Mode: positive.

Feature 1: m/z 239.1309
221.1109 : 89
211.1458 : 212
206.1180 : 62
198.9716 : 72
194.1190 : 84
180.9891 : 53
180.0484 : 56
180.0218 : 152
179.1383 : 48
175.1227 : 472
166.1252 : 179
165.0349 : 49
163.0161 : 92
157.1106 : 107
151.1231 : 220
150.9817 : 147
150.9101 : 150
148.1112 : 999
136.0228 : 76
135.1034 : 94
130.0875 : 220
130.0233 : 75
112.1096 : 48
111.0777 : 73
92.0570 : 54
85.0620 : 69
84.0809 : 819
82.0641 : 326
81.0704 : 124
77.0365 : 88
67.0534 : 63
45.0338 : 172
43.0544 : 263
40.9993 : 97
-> Small ions: 151.1231 C9H15N2+, 84.0809 C5H10N+, 81.0704 C6H9+, 45.0338 C2H5O+, 43.0544 C3H7+. Possible markers: 84.0809 (lysine or pipecolate immonium). Formula candidates: C13H20ClN2+ 0.08. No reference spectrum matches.

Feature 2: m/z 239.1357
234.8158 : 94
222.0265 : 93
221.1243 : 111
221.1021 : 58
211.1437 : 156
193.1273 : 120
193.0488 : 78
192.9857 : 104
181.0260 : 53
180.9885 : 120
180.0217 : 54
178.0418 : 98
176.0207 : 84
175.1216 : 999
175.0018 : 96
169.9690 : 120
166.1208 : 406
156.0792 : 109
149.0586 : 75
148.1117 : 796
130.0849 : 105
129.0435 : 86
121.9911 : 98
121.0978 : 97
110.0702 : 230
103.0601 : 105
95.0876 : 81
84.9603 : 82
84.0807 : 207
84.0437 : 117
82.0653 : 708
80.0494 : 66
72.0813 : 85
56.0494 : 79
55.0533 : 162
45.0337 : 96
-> Mass differences fit H2O to 221.1243. Small ions: 84.0807 C5H10N+, 82.0653 C5H8N+, 72.0813 C4H10N+, 56.0494 C3H6N+, 55.0533 C4H7+, 45.0337 C2H5O+. Possible markers: 84.0807 (lysine or pipecolate immonium). Formula candidates: C10H20N2NaO3+ 0.10. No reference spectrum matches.

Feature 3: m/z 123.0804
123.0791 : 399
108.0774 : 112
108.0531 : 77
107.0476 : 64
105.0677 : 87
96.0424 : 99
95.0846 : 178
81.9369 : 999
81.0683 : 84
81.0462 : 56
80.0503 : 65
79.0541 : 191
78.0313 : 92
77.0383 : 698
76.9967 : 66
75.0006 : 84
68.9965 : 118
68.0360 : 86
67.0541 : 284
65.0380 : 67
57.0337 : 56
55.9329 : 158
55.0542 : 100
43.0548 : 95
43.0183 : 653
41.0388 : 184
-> Likely formula C8H10O ([M+H]+, ion C8H11O+).
Peaks: 41.0388 = C3H5+ (loss of C5H6O); 43.0183 = C2H3O+ (loss of C6H8); 43.0548 = C3H7+ (loss of C5H4O); 55.0542 = C4H7+ (loss of C4H4O); 57.0337 = C3H5O+ (loss of C5H6); 65.0380 = C5H5+ (loss of C3H6O); 67.0541 = C5H7+ (loss of C3H4O); 77.0383 = C6H5+ (loss of C2H6O); 79.0541 = C6H7+ (loss of C2H4O); 95.0846 = C7H11+ (loss of CO); 107.0476 = C7H7O+ (loss of CH4); 123.0791 = precursor

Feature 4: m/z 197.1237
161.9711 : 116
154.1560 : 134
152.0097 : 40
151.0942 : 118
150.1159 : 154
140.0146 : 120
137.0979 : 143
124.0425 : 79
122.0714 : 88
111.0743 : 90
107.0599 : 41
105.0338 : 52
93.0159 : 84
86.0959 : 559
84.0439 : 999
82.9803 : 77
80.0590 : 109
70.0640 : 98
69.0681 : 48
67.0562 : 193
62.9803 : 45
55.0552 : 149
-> Small ions: 86.0959 C5H12N+, 70.0640 C4H8N+. Possible markers: 86.0959 (leucine or isoleucine immonium). No formula scored well. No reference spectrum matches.

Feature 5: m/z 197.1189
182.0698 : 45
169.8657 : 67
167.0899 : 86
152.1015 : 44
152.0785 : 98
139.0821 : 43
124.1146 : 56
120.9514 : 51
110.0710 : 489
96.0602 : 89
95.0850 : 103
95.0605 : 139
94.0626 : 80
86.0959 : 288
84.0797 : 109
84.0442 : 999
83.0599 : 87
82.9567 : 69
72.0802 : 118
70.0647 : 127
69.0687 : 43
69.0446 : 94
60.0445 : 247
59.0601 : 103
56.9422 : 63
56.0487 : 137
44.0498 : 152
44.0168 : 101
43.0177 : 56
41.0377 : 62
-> Small ions: 43.0177 C2H3O+. No formula scored well. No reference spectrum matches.

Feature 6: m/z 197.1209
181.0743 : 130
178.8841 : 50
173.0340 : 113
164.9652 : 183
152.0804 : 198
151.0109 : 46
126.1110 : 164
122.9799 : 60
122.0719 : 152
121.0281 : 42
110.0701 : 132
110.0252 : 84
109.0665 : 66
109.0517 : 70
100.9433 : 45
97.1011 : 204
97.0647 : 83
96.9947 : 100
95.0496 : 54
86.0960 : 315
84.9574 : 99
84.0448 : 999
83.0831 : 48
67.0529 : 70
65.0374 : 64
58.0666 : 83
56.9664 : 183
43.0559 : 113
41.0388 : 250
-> No formula scored well. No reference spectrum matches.

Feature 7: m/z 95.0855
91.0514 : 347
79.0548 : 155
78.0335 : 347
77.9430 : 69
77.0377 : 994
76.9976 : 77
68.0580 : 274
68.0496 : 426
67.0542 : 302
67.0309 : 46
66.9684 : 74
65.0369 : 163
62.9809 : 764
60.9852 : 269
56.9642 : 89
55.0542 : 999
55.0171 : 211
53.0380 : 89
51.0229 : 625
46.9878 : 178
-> Ion formula C7H11+; adduct and structure open. Much of the strong signal is not assigned to this ion.

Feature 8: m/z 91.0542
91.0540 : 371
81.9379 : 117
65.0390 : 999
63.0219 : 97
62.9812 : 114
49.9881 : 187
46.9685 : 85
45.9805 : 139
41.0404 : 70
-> Best ion formula, uncertain: C7H7+. May be an in-source fragment.
Peaks: 63.0219 = C5H3+ (loss of C2H4); 65.0390 = C5H5+ (loss of C2H2); 91.0540 = precursor

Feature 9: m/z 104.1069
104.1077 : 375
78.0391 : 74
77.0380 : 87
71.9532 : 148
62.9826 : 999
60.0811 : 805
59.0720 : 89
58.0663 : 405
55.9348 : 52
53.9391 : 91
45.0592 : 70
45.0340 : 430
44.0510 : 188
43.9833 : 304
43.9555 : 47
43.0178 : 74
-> Ion formula C5H14NO+; adduct and structure open.
Peaks: 43.0178 = C2H3O+ (loss of C3H11N); 45.0340 = C2H5O+ (loss of C3H9N); 58.0663 = C3H8N+ (loss of C2H6O); 60.0811 = C3H10N+ (loss of C2H4O); 104.1077 = precursor

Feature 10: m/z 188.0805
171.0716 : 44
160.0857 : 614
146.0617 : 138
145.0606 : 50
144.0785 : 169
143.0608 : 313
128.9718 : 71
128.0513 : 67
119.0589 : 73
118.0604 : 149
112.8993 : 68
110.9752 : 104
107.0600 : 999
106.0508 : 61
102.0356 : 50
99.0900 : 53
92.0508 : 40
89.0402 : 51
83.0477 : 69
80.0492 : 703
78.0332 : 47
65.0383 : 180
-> Mass differences fit CO to 160.0857. Small ions: 80.0492 C5H6N+, 65.0383 C5H5+. Formula candidates: C10H10N3O+ 0.19. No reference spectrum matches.

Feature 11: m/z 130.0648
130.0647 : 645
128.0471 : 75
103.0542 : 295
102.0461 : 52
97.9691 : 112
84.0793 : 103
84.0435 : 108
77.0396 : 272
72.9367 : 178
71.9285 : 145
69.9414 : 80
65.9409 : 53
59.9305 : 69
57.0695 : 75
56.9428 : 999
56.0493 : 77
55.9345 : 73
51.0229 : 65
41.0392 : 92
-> Ion formula C9H8N+; adduct and structure open. Much of the strong signal is not assigned to this ion.

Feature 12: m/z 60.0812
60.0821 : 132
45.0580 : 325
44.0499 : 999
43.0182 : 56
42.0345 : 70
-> Ion formula C3H10N+; adduct and structure open. May be an in-source fragment.
Peaks: 44.0499 = C2H6N+ (loss of CH4)

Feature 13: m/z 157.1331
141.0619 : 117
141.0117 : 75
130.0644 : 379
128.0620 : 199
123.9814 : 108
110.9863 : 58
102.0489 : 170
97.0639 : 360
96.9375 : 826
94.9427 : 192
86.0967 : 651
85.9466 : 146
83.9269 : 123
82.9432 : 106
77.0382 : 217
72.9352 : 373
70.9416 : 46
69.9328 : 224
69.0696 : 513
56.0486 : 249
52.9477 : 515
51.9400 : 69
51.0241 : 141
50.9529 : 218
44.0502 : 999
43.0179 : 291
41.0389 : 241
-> Likely formula C8H16N2O ([M+H]+, ion C8H17N2O+).

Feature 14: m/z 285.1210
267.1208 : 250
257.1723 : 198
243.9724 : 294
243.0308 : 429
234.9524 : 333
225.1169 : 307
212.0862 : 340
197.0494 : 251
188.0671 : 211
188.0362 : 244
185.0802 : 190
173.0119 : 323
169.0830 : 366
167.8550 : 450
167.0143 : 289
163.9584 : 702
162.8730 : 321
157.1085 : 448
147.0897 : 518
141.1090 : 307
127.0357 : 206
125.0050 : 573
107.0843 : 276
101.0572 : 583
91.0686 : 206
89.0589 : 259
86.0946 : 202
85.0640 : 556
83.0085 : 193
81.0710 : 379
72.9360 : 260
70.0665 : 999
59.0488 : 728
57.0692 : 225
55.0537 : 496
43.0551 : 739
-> Small ions: 89.0589 C4H9O2+, 59.0488 C3H7O+, 57.0692 C4H9+, 55.0537 C4H7+, 43.0551 C3H7+. Possible markers: 89.0589 (polyethylene glycol unit). No formula scored well. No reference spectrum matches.

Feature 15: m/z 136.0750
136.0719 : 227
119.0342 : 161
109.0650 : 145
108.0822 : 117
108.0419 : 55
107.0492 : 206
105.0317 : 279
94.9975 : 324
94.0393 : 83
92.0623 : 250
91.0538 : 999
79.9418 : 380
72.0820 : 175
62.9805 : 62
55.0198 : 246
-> Ion formula C8H10NO+; adduct and structure open.

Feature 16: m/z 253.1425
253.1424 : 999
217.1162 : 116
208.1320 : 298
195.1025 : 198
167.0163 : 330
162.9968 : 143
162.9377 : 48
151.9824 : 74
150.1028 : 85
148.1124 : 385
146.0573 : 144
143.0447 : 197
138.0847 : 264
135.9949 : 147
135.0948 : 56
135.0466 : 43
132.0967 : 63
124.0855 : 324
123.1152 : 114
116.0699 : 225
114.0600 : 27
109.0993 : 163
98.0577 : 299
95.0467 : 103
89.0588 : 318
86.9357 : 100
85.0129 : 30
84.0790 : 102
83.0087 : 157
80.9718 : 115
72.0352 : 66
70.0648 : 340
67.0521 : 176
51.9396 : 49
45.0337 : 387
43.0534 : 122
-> Small ions: 148.1124 C10H14N+, 116.0699 C5H10NO2+, 89.0588 C4H9O2+, 70.0648 C4H8N+, 45.0337 C2H5O+, 43.0534 C3H7+. Possible markers: 89.0588 (polyethylene glycol unit), 70.0648 (proline immonium). No formula scored well. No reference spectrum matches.

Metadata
Source: Homo sapiens
Instrument: 6545 Q-TOF LC/MS
Dataset: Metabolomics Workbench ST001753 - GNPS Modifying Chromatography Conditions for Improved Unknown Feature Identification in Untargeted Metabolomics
